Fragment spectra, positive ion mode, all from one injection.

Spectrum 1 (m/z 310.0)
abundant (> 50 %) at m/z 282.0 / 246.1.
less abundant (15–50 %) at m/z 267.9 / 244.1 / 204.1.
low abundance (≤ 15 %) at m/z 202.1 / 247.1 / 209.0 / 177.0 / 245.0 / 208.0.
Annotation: Likely inorganic or metal-containing ion. A better scan would help confirm this. Confidence 0.78. Retention 245 s. CE 35.

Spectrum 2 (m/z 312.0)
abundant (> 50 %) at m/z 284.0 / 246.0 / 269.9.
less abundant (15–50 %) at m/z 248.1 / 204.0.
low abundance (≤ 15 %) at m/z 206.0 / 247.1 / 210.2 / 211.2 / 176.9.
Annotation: Likely inorganic or metal-containing ion. A better scan would help confirm this. Confidence 0.78. Retention 241 s. CE 35.

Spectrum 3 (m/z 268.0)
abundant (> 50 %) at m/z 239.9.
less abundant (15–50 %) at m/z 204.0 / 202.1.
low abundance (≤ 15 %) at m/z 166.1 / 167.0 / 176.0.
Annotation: Likely inorganic or metal-containing ion. Confidence 0.80. Retention 181 s. CE 35.

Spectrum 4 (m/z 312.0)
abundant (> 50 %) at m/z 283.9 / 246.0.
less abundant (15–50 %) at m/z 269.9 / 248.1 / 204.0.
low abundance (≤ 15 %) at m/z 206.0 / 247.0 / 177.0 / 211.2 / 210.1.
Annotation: Likely inorganic or metal-containing ion. A better scan would help confirm this. Confidence 0.78. Retention 179 s. CE 35.

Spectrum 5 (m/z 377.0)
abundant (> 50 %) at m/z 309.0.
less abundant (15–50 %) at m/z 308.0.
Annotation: Likely inorganic or metal-containing ion. A better scan would help confirm this. Confidence 0.78. Retention 446 s. CE 35.

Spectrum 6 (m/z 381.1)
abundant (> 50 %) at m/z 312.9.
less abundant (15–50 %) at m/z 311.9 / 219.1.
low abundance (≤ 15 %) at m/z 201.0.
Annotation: Likely inorganic or metal-containing ion. Confidence 0.65. Retention 387 s. CE 35.

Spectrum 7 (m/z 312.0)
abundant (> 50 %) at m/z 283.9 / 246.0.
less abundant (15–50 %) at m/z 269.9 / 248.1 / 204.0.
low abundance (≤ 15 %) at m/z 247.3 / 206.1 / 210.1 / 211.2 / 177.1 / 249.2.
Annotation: Likely inorganic or metal-containing ion. A better scan would help confirm this. Confidence 0.78. Retention 279 s. CE 35.

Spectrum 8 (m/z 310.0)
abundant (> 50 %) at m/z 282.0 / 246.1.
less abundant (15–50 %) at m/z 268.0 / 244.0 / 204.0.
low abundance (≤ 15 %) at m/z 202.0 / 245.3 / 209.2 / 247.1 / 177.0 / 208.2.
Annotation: Likely inorganic or metal-containing ion. A better scan would help confirm this. Confidence 0.78. Retention 273 s. CE 35.

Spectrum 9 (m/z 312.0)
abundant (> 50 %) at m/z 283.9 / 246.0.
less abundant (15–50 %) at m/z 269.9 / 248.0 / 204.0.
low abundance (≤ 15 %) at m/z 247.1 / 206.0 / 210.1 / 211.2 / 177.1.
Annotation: Likely inorganic or metal-containing ion. A better scan would help confirm this. Confidence 0.78. Retention 357 s. CE 35.

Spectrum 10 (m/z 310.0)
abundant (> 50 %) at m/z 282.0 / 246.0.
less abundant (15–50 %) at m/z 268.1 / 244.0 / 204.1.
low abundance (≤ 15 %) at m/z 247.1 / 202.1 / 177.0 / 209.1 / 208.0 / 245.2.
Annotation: Likely inorganic or metal-containing ion. A better scan would help confirm this. Confidence 0.78. Retention 180 s. CE 35.

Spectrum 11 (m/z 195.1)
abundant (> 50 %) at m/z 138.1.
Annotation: Tentatively Phenocoll, CCOc1ccc(NC(=O)CN)cc1 (C10H14N2O2, [M+H]+). Confidence 0.56. Retention 431 s. CE 35.
Structure candidates for C10H14N2O2 [M+H]+, most likely first: Phenocoll, CCOc1ccc(NC(=O)CN)cc1 (0.56); none of these (0.44)

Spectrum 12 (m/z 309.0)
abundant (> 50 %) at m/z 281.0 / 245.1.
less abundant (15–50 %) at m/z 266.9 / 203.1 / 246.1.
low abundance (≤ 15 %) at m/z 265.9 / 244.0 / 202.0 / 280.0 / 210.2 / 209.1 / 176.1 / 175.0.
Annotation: Likely siloxane background ion. A better scan would help confirm this. Confidence 0.93. Retention 235 s. CE 35.

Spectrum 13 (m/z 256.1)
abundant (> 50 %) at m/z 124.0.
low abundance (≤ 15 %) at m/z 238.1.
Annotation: Ion formula probably C11H14NO6+. A better scan would help confirm this. Retention 418 s. CE 35.

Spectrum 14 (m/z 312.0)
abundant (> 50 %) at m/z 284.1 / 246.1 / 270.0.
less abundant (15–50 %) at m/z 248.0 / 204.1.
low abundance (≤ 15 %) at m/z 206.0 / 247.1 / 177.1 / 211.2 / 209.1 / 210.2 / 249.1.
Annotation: Likely inorganic or metal-containing ion. A better scan would help confirm this. Confidence 0.78. Retention 307 s. CE 35.

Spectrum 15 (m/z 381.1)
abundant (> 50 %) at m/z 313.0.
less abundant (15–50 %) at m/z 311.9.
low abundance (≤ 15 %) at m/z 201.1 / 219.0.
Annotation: Likely inorganic or metal-containing ion. Confidence 0.65. Retention 408 s. CE 35.

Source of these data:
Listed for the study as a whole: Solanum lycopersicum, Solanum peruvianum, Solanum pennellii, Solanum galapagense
Instrument: LTQ-FT (Thermo Fisher Scientific)
Run details: cultivar: LA3858; tissue: fruit; organism: Solanum peruvianum
Project: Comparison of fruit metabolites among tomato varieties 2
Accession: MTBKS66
